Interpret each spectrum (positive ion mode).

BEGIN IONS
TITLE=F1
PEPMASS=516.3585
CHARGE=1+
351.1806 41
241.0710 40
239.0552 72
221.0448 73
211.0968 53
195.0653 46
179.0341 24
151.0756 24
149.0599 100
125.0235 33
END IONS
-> By mass alone: 151.0756 C9H11O2+, 125.0235 C6H5O3+. RT = 6.7 min

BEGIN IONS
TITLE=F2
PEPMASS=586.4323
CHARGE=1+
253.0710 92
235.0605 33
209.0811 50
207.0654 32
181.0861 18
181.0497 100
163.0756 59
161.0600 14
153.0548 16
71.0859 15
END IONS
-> Ion C32H60NO8+, likely [M+NH4]+ of C32H56O8; structure open. Confidence 0.78. RT = 7.1 min.
Peak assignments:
253.0710 C12H13O6+
235.0605 C12H11O5+
209.0811 C11H13O4+
207.0654 C11H11O4+
181.0861 C10H13O3+
181.0497 C9H9O4+
163.0756 C10H11O2+
161.0600 C10H9O2+
153.0548 C8H9O3+
71.0859 C5H11+

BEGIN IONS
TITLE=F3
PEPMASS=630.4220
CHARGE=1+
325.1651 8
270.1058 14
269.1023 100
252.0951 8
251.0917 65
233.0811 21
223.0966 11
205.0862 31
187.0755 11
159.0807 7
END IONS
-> No confident match or formula. RT = 6.8 min

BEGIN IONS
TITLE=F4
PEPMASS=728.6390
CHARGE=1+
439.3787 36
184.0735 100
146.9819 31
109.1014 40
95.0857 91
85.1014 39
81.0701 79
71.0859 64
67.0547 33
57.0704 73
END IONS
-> By mass alone: 109.1014 C8H13+, 95.0857 C7H11+, 85.1014 C6H13+, 81.0701 C6H9+, 71.0859 C5H11+, 67.0547 C5H7+, 57.0704 C4H9+. RT = 6.9 min

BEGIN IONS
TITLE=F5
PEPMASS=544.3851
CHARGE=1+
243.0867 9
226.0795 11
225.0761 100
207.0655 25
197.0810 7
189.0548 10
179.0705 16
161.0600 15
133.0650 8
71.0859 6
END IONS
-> Ion C29H54NO8+, likely [M+NH4]+ of C29H50O8; structure open. This scan alone may not settle the call. Confidence 0.89. RT = 6.8 min.
Peak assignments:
243.0867 C11H15O6+
225.0761 C11H13O5+
207.0655 C11H11O4+
197.0810 C10H13O4+
189.0548 C11H9O3+
179.0705 C10H11O3+
161.0600 C10H9O2+
133.0650 C9H9O+
71.0859 C5H11+

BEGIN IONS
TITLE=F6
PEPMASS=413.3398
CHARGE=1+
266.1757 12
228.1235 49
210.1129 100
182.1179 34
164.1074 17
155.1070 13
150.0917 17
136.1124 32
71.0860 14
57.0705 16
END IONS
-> Best ion formula, uncertain: C23H45N2O4+. Confidence 0.78. RT = 6.4 min.
Peak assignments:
228.1235 C11H18NO4+ (loss of C12H27N)
210.1129 C11H16NO3+
182.1179 C10H16NO2+
164.1074 C10H14NO+
155.1070 C9H15O2+
150.0917 C9H12NO+
136.1124 C9H14N+
71.0860 C5H11+
57.0705 C4H9+

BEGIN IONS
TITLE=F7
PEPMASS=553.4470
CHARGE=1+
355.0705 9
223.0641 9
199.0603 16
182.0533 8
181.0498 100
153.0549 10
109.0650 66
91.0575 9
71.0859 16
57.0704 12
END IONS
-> Ion C33H61O6+, likely [M+H]+ of C33H60O6; structure open. Confidence 0.71. RT = 6.7 min.
Candidates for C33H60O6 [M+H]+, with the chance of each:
tris(2-ethylhexyl) cyclohexane-1,2,4-tricarboxylate, CCCCC(CC)COC(=O)C1CCC(C(=O)OCC(CC)CCCC)C(C(=O)OCC(CC)CCCC)C1 7%
trioctyl cyclohexane-1,2,4-tricarboxylate, CCCCCCCCOC(=O)C1CCC(C(=O)OCCCCCCCC)C(C(=O)OCCCCCCCC)C1 4%
tris(2-ethylhexyl) cyclohexane-1,2,3-tricarboxylate, CCCCC(CC)COC(=O)C1CCCC(C(=O)OCC(CC)CCCC)C1C(=O)OCC(CC)CCCC 4%
tris(6-methylheptyl) cyclohexane-1,3,5-tricarboxylate, CC(C)CCCCCOC(=O)C1CC(C(=O)OCCCCCC(C)C)CC(C(=O)OCCCCCC(C)C)C1 4%
not listed 81%
Peak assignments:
199.0603 C9H11O5+
181.0498 C9H9O4+
153.0549 C8H9O3+
109.0650 C7H9O+
71.0859 C5H11+
57.0704 C4H9+

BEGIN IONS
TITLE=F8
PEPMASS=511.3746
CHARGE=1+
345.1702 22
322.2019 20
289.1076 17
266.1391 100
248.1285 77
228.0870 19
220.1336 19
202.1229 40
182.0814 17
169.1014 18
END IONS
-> By mass alone: 169.1014 C13H13+. Tentative formulas, best first: C28H51N2O6+ 0.49. RT = 6.4 min

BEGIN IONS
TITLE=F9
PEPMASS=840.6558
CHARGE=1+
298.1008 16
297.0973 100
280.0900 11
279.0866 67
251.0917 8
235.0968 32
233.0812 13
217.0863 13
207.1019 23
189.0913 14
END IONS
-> Not annotated. RT = 7.0 min

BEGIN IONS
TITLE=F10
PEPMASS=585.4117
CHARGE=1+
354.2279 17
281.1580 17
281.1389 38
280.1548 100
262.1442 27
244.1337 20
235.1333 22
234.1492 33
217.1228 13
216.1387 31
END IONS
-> Tentative formulas, best first: C31H57N2O8+ 0.77. Assuming C31H57N2O8+: main product ions: 354.2279 C19H32NO5+, 281.1389 C15H21O5+, 280.1548 C15H22NO4+, 262.1442 C15H20NO3+, 244.1337 C15H18NO2+, 235.1333 C14H19O3+, 234.1492 C14H20NO2+, 217.1228 C14H17O2+, 216.1387 C14H18NO+. RT = 6.7 min

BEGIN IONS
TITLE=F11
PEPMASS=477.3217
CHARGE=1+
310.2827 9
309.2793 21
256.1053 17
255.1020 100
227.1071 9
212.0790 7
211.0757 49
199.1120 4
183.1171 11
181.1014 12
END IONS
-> Best ion formula, uncertain: C28H45O6+. Confidence 0.54. RT = 6.9 min.
Peak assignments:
309.2793 C20H37O2+ (loss of C8H8O4)
255.1020 C16H15O3+
227.1071 C15H15O2+
211.0757 C14H11O2+
199.1120 C14H15O+
183.1171 C14H15+
181.1014 C14H13+

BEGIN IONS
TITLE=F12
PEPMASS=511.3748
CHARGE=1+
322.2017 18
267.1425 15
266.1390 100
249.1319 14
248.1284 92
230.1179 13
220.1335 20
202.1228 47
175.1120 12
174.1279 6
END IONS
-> Best ion formula, uncertain: C28H51N2O6+. Another ion of the same compound would help confirm this. Confidence 0.55. RT = 6.8 min.
Peak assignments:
322.2017 C18H28NO4+ (loss of C10H23NO2)
266.1390 C14H20NO4+
248.1284 C14H18NO3+
230.1179 C14H16NO2+
220.1335 C13H18NO2+
202.1228 C13H16NO+
175.1120 C12H15O+
174.1279 C12H16N+

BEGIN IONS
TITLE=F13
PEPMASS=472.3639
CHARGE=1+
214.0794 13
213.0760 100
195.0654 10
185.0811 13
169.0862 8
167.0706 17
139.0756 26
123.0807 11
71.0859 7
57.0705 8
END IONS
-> Ion C26H50NO6+, likely [M+NH4]+ of C26H46O6; structure open. This scan alone may not settle the call. Confidence 0.86. RT = 6.9 min.
Peak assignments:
213.0760 C10H13O5+
195.0654 C10H11O4+
185.0811 C9H13O4+
169.0862 C9H13O3+
167.0706 C9H11O3+
139.0756 C8H11O2+
123.0807 C8H11O+
71.0859 C5H11+
57.0705 C4H9+

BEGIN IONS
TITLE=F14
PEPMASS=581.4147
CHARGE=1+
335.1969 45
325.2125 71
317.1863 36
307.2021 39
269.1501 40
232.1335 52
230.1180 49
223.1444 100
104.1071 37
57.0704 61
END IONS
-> By mass alone: 104.1071 C5H14NO+, 57.0704 C4H9+. Commonly read as 104.1071 (choline), though other structures fit. RT = 6.8 min

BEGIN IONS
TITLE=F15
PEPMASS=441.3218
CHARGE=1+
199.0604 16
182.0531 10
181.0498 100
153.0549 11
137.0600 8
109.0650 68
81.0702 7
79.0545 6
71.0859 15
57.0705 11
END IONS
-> Best ion formula, uncertain: C25H45O6+. Confidence 0.59. RT = 6.8 min.
Candidates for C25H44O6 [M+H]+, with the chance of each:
3,4-bis(2-ethylhexoxycarbonyl)cyclohexane-1-carboxylic acid, CCCCC(CC)COC(=O)C1CCC(C(=O)O)CC1C(=O)OCC(CC)CCCC 9%
3,5-bis(2-ethylhexoxycarbonyl)cyclohexane-1-carboxylic acid, CCCCC(CC)COC(=O)C1CC(C(=O)O)CC(C(=O)OCC(CC)CCCC)C1 5%
2,5-bis(2-ethylhexoxycarbonyl)cyclohexane-1-carboxylic acid, CCCCC(CC)COC(=O)C1CCC(C(=O)OCC(CC)CCCC)C(C(=O)O)C1 5%
CC(C)CCCCCOC(=O)C1CCC(C(=O)O)CC1C(=O)OCCCCCC(C)C 4%
3,4-bis(octoxycarbonyl)cyclohexane-1-carboxylic acid, CCCCCCCCOC(=O)C1CCC(C(=O)O)CC1C(=O)OCCCCCCCC 3%
not listed 74%
Peak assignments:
199.0604 C9H11O5+
181.0498 C9H9O4+
153.0549 C8H9O3+
137.0600 C8H9O2+
109.0650 C7H9O+
81.0702 C6H9+
79.0545 C6H7+
71.0859 C5H11+
57.0705 C4H9+

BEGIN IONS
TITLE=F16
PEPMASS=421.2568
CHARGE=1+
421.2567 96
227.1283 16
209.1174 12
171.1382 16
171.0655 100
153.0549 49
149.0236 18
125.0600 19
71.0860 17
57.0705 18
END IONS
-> Ion C22H38NaO6+, likely [M+Na]+ of C22H38O6; structure open. Confidence 0.72. RT = 6.6 min.
Peak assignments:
421.2567 C22H38NaO6+ precursor
227.1283 C12H19O4+ (loss of C10H19NaO2)
209.1174 C12H17O3+
171.1382 C10H19O2+
171.0655 C8H11O4+
153.0549 C8H9O3+
149.0236 C8H5O3+
125.0600 C7H9O2+
71.0860 C5H11+
57.0705 C4H9+

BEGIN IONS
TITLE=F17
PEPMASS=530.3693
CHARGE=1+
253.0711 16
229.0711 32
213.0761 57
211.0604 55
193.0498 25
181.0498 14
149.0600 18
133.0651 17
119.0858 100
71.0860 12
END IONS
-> Best ion formula, uncertain: C28H52NO8+. Confidence 0.54. RT = 6.6 min.
Peak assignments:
253.0711 C12H13O6+
229.0711 C10H13O6+
213.0761 C10H13O5+
211.0604 C10H11O5+
193.0498 C10H9O4+
181.0498 C9H9O4+
149.0600 C9H9O2+
133.0651 C9H9O+
119.0858 C9H11+
71.0860 C5H11+

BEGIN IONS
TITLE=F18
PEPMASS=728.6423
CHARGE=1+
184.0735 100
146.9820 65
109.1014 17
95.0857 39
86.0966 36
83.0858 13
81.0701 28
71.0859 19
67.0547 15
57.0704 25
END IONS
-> By mass alone: 109.1014 C8H13+, 95.0857 C7H11+, 86.0966 C5H12N+, 83.0858 C6H11+, 81.0701 C6H9+, 71.0859 C5H11+, 67.0547 C5H7+, 57.0704 C4H9+. RT = 6.7 min

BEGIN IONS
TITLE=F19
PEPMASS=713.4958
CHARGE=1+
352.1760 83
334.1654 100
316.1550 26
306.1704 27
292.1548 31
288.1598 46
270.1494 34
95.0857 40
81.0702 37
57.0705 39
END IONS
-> By mass alone: 95.0857 C7H11+, 81.0702 C6H9+. Tentative formulas, best first: C38H69N2O10+ 0.21. RT = 7.0 min

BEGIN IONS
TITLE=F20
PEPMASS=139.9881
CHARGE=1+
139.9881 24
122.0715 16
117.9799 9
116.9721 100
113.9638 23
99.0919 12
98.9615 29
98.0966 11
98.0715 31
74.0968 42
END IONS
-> Reads as inorganic or metal-containing ion. This scan alone may not settle the call. Confidence 0.78. RT = 6.7 min

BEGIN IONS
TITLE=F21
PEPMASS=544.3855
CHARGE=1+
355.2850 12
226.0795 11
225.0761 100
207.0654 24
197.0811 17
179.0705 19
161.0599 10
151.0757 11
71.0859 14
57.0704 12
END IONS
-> Ion C29H54NO8+, likely [M+NH4]+ of C29H50O8; structure open. This scan alone may not settle the call. Confidence 0.84. RT = 6.6 min.
Peak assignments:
355.2850 C21H39O4+ (loss of C8H15NO4)
225.0761 C11H13O5+
207.0654 C11H11O4+
197.0811 C10H13O4+
179.0705 C10H11O3+
161.0599 C10H9O2+
151.0757 C9H11O2+
71.0859 C5H11+
57.0704 C4H9+

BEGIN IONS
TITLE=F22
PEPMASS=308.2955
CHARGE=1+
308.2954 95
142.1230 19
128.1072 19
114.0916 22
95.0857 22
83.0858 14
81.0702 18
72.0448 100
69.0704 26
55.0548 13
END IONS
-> A weak lead: FA 18:2 amide of dimethylamine, C20H37NO, [M+H]+. Confidence 0.60. RT = 6.5 min.
Peak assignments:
308.2954 C20H38NO+ precursor
142.1230 C8H16NO+ (loss of C12H22)
128.1072 C7H14NO+ (loss of C13H24)
114.0916 C6H12NO+ (loss of C14H26)
95.0857 C7H11+
83.0858 C6H11+
81.0702 C6H9+
72.0448 C3H6NO+
69.0704 C5H9+
55.0548 C4H7+

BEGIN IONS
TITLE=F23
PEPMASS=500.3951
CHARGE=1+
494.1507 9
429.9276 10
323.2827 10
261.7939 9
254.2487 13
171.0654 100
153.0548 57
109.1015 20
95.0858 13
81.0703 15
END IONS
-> Best ion formula, uncertain: C28H54NO6+. Confidence 0.65. RT = 7.1 min.
Candidates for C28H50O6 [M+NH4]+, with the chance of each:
CCCCCCCCCCCCCCCCCCOC(=O)C=C1COC(CO)(COC(C)=O)C1 10%
not listed 90%
Peak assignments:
254.2487 C16H32NO+
171.0654 C8H11O4+
153.0548 C8H9O3+
109.1015 C8H13+
95.0858 C7H11+
81.0703 C6H9+

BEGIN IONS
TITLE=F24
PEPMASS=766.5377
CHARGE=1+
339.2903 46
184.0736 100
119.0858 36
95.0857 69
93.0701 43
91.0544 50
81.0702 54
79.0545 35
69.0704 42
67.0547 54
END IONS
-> Composition C43H77NO8P+; not identified further. Likely class: Glycerophospholipids. This scan alone may not settle the call. Confidence 0.96. RT = 6.5 min.
Peak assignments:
339.2903 C21H39O3+
184.0736 C5H15NO4P+
119.0858 C9H11+
95.0857 C7H11+
93.0701 C7H9+
91.0544 C7H7+
81.0702 C6H9+
79.0545 C6H7+
69.0704 C5H9+
67.0547 C5H7+

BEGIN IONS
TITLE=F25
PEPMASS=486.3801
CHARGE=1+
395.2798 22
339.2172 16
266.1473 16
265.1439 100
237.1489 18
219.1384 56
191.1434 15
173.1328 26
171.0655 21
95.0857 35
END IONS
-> Ion C27H52NO6+, likely [M+NH4]+ of C27H48O6; structure open. Likely class: Fatty Acyls. Confidence 0.87. RT = 7.1 min.
Peak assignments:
265.1439 C15H21O4+
237.1489 C14H21O3+
219.1384 C14H19O2+
191.1434 C13H19O+
173.1328 C13H17+
171.0655 C8H11O4+
95.0857 C7H11+

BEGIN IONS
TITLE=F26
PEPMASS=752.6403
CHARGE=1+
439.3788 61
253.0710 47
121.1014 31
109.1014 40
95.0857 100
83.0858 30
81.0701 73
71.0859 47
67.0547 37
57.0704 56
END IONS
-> Best ion formula, uncertain: C45H86NO7+. RT = 7.0 min.
Peak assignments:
439.3788 C27H51O4+
253.0710 C12H13O6+
121.1014 C9H13+
109.1014 C8H13+
95.0857 C7H11+
83.0858 C6H11+
81.0701 C6H9+
71.0859 C5H11+
67.0547 C5H7+
57.0704 C4H9+

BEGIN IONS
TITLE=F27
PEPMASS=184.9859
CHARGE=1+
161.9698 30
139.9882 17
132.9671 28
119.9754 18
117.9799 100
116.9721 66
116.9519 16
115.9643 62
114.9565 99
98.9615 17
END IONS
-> Reads as inorganic or metal-containing ion. Confidence 0.80. RT = 6.5 min

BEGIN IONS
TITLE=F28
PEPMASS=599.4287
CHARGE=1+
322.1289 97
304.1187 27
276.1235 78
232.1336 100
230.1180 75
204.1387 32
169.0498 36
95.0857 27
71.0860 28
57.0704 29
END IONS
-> Best ion formula, uncertain: C35H60NaO6+. The call may need more than this one scan. Some main peaks are unassigned, so the spectrum may be mixed. RT = 6.5 min

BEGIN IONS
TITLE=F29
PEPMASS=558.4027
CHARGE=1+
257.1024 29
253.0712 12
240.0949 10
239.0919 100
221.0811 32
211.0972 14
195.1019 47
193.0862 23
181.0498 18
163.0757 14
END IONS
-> Ion C30H56NO8+, likely [M+NH4]+ of C30H52O8; structure open. This scan alone may not settle the call. Confidence 0.73. RT = 6.8 min.
Peak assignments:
257.1024 C12H17O6+
253.0712 C12H13O6+
239.0919 C12H15O5+
221.0811 C12H13O4+
211.0972 C11H15O4+
195.1019 C11H15O3+
193.0862 C11H13O3+
181.0498 C9H9O4+
163.0757 C10H11O2+

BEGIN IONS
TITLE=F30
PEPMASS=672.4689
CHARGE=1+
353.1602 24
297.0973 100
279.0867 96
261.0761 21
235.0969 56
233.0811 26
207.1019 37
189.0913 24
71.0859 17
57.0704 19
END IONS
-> By mass alone: 71.0859 C5H11+, 57.0704 C4H9+. RT = 7.0 min

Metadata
Organism or sample type: Mus musculus
MS platform: Q Exactive
Preparation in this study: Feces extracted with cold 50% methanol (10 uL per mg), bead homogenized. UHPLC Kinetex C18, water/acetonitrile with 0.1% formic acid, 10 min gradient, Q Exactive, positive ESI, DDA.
Method: C18 positive mode DDA Q Exactive
Project: Maternal Infant Mouse Antibiotics
